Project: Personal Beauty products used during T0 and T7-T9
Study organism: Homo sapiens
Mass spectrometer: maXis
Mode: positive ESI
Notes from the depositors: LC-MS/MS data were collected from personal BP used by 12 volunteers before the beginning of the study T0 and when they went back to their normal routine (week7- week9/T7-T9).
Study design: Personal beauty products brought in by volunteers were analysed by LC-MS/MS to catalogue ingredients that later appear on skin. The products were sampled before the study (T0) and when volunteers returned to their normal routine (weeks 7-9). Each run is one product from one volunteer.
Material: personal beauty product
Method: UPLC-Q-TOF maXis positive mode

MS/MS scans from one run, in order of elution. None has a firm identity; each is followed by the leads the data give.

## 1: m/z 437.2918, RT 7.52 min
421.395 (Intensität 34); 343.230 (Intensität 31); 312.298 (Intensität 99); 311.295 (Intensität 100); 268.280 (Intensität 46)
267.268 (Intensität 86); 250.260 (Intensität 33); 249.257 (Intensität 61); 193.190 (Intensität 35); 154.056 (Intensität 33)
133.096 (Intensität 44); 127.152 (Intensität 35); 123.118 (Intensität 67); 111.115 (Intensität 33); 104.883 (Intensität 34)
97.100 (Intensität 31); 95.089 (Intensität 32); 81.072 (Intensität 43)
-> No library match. No formula scored well. Low-mass fragments fit 133.096 C5H13N2O2+, 123.118 C9H15+, 97.100 C7H13+.

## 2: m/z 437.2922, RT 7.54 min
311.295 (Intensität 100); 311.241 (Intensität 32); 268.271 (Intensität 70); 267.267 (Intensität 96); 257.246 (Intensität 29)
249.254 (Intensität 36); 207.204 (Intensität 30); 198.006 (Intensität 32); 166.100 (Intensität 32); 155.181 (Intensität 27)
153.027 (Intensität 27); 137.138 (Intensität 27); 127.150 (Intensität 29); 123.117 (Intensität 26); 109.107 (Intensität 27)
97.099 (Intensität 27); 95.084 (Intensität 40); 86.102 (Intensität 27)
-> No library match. No formula scored well. Low-mass fragments fit 123.117 C9H15+.

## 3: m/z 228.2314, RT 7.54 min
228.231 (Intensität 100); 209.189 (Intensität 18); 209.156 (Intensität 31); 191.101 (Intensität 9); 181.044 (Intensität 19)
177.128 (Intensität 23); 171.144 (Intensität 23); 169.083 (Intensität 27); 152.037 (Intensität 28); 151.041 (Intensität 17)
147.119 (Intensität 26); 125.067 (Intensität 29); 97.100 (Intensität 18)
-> Best ion formula, uncertain: C14H30NO+. This scan alone may not settle the call. Much of the strong signal is not assigned to this ion.

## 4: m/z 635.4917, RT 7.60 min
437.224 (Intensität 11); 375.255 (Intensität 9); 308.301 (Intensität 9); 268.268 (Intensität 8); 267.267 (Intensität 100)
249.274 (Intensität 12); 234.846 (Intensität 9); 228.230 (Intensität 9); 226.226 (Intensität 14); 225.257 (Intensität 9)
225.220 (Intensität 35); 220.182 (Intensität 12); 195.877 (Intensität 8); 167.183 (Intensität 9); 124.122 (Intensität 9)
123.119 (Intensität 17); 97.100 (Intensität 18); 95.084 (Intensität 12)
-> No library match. No formula scored well. Low-mass fragments fit 97.100 C7H13+.

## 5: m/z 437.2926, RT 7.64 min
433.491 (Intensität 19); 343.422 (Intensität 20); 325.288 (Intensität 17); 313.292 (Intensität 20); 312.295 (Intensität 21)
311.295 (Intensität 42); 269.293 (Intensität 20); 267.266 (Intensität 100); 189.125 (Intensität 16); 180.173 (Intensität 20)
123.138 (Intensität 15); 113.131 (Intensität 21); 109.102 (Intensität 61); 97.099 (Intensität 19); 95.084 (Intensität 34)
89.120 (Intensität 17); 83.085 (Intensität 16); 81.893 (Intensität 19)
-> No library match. No formula scored well. Low-mass fragments fit 109.102 C8H13+, 83.085 C6H11+.

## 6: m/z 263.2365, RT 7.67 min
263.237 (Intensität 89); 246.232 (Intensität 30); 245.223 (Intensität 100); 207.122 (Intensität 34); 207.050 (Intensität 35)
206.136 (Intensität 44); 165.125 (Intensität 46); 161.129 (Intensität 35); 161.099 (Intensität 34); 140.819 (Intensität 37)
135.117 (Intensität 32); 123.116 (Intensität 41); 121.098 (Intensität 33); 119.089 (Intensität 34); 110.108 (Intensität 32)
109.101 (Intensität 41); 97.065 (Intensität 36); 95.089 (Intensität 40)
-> Composition C18H31O+; not identified further. Much of the strong signal is not assigned to this ion.

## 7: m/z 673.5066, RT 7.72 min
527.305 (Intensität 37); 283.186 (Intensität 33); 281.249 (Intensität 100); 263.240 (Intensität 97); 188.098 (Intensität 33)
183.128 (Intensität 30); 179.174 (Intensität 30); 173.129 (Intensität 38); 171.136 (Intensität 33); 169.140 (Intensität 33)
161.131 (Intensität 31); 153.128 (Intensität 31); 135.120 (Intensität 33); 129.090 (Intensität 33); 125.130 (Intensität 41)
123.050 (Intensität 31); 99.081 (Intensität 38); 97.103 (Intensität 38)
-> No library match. No formula scored well. Low-mass fragments fit 153.128 C10H17O+, 99.081 C6H11O+.

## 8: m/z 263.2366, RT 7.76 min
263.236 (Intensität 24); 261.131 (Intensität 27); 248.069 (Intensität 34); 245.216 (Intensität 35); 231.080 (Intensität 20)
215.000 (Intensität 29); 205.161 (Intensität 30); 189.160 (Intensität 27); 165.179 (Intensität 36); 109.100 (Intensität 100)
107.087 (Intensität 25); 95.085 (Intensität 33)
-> Composition C18H31O+; not identified further. This scan alone may not settle the call.

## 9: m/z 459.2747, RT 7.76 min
459.278 (Intensität 93) [C22H44NaO6S+ precursor]; 457.338 (Intensität 24); 457.288 (Intensität 40); 443.180 (Intensität 23); 417.299 (Intensität 28)
415.231 (Intensität 16); 403.191 (Intensität 28); 395.282 (Intensität 33) [C20H43O5S+ (C2HNaO lost)]; 359.220 (Intensität 29); 311.297 (Intensität 29)
296.233 (Intensität 24); 286.043 (Intensität 33); 273.146 (Intensität 23); 231.171 (Intensität 41); 227.109 (Intensität 26)
193.015 (Intensität 100); 163.111 (Intensität 48) [C11H15O+]; 140.080 (Intensität 30)
-> Best ion formula, uncertain: C22H44NaO6S+. Another ion of the same compound would help confirm this.

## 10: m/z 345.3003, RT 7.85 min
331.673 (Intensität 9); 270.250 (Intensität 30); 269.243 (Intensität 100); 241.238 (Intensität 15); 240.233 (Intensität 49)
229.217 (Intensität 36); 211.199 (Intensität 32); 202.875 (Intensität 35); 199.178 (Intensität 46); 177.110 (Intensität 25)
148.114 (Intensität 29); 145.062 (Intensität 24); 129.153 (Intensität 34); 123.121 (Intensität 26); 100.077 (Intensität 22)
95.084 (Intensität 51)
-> Composition C20H41O4+; not identified further. This scan alone may not settle the call. Much of the strong signal is not assigned to this ion.

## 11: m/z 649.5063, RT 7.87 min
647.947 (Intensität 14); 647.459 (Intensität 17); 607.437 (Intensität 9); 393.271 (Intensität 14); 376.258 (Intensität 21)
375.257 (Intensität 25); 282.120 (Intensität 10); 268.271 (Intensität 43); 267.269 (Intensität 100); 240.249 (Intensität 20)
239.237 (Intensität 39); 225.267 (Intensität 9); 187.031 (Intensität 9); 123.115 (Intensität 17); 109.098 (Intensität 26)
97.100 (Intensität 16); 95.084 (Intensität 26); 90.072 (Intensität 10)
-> Best ion formula, uncertain: C39H69O7+. Much of the strong signal is not assigned to this ion.

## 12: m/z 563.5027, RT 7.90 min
281.249 (Intensität 33) [C18H33O2+]; 264.235 (Intensität 23); 263.237 (Intensität 100) [C18H31O+]; 245.226 (Intensität 27) [C18H29+]; 211.170 (Intensität 27) [C13H23O2+]
205.195 (Intensität 22) [C15H25+]; 199.167 (Intensität 20); 185.155 (Intensität 25) [C11H21O2+]; 167.165 (Intensität 18); 167.141 (Intensität 20)
151.151 (Intensität 23); 151.115 (Intensität 27); 140.113 (Intensität 17); 127.114 (Intensität 17); 123.114 (Intensität 17)
111.116 (Intensität 35) [C8H15+]; 104.922 (Intensität 17); 97.100 (Intensität 25) [C7H13+]
-> Best ion formula, uncertain: C36H67O4+.

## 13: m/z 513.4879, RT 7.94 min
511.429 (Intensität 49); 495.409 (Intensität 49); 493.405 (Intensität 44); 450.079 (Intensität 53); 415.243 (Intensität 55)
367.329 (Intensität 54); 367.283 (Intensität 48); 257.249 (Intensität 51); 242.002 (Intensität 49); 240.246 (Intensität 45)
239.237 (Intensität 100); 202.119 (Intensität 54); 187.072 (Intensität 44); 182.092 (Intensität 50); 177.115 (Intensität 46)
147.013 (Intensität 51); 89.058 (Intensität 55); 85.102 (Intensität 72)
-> Composition C32H65O4+; not identified further. This scan alone may not settle the call. Much of the strong signal is not assigned to this ion.

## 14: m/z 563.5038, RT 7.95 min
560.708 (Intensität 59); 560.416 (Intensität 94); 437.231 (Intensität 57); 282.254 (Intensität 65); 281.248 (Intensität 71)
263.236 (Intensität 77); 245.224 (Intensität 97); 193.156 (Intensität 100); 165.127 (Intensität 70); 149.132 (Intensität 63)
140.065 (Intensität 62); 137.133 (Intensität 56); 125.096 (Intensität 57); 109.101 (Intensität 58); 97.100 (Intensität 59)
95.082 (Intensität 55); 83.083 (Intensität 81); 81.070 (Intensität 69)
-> Best ion formula, uncertain: C36H67O4+.

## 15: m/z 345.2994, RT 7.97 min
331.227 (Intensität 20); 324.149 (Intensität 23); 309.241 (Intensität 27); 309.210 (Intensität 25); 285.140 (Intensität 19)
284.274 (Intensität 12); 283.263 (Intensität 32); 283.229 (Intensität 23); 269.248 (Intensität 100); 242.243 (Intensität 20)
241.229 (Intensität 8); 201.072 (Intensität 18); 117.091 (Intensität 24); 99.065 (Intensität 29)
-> Best ion formula, uncertain: C20H41O4+.

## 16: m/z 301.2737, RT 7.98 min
299.121 (Intensität 11); 260.255 (Intensität 16); 257.249 (Intensität 13) [C16H33O2+ (C2H4O lost)]; 240.237 (Intensität 25); 239.281 (Intensität 17)
239.235 (Intensität 100) [C16H31O+ (C2H6O2 lost)]; 221.224 (Intensität 12) [C16H29+ (C2H8O3 lost)]; 183.182 (Intensität 15); 166.167 (Intensität 13); 139.149 (Intensität 13) [C10H19+ (C8H18O3 lost)]
125.134 (Intensität 13); 123.115 (Intensität 26); 110.103 (Intensität 13); 109.101 (Intensität 11) [C8H13+ (C10H24O3 lost)]; 97.100 (Intensität 16) [C7H13+]
95.085 (Intensität 39) [C7H11+]; 85.101 (Intensität 17) [C6H13+]; 81.070 (Intensität 15) [C6H9+]
-> Ion C18H37O3+, likely [M+H]+ of C18H36O3; structure open.

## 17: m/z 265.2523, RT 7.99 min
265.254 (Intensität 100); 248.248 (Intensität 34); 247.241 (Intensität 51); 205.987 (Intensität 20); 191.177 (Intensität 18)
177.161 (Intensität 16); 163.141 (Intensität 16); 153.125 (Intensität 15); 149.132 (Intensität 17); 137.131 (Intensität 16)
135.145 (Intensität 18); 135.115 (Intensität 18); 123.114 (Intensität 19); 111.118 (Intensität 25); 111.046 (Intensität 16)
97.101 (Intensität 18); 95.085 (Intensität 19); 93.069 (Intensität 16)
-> Composition C18H33O+; not identified further.

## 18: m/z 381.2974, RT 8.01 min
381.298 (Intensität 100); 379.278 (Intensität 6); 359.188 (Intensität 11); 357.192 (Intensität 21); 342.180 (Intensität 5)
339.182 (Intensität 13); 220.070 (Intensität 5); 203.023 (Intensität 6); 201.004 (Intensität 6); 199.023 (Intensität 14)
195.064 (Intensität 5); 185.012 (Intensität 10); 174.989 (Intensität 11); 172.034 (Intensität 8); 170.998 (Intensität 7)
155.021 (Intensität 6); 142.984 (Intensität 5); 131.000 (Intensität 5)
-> Composition C21H42NaO4+; not identified further. Another ion of the same compound would help confirm this.

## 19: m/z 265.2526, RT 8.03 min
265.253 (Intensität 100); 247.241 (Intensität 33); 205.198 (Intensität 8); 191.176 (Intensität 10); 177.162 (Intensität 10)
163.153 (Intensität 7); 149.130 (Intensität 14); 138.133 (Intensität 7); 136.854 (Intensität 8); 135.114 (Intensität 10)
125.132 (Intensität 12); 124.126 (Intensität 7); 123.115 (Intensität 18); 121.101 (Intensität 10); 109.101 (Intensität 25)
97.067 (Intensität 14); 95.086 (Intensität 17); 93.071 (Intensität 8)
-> Composition C18H33O+; not identified further.

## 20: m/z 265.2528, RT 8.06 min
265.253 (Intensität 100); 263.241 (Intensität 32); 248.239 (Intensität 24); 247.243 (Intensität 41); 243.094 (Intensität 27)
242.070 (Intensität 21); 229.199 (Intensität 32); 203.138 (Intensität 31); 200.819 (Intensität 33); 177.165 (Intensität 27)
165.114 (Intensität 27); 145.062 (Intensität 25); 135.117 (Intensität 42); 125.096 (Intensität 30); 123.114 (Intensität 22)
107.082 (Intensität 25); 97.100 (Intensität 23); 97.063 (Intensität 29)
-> Composition C18H33O+; not identified further.

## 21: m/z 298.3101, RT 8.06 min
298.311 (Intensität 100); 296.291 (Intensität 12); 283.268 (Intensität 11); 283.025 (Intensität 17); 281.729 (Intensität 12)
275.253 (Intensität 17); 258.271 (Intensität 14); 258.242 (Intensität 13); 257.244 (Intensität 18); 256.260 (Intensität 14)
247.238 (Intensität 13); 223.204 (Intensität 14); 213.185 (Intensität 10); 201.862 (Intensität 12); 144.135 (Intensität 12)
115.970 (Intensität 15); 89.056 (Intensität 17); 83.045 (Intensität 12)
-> Best ion formula, uncertain: C19H40NO+. This scan alone may not settle the call. Much of the strong signal is not assigned to this ion.

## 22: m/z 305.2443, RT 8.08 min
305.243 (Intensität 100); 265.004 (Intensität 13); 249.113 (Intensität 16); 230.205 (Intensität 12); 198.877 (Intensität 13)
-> Best ion formula, uncertain: C18H34NaO2+. Another ion of the same compound would help confirm this.

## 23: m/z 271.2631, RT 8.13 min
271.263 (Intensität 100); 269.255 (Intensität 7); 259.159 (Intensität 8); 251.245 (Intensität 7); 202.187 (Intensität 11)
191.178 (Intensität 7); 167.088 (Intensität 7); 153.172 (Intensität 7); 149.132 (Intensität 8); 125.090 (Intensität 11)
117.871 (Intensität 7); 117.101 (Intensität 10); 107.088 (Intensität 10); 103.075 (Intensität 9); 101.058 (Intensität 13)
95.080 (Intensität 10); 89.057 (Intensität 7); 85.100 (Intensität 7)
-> Best ion formula, uncertain: C17H35O2+.

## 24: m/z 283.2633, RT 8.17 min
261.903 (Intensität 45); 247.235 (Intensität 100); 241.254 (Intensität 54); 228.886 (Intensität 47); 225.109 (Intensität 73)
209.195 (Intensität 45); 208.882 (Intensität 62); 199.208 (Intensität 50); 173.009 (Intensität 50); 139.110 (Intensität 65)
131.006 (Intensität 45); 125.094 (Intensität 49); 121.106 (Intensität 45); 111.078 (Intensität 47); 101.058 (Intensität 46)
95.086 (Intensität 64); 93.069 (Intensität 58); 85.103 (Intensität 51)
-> Best ion formula, uncertain: C18H35O2+. Much of the strong signal is not assigned to this ion.

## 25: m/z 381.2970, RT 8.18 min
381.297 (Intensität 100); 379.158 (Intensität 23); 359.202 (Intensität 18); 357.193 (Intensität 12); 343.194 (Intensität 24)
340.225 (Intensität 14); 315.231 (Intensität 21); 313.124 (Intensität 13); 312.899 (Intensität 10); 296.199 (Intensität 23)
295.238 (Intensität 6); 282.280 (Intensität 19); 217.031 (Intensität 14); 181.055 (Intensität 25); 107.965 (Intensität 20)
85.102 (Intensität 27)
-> Composition C21H42NaO4+; not identified further. Another ion of the same compound would help confirm this.
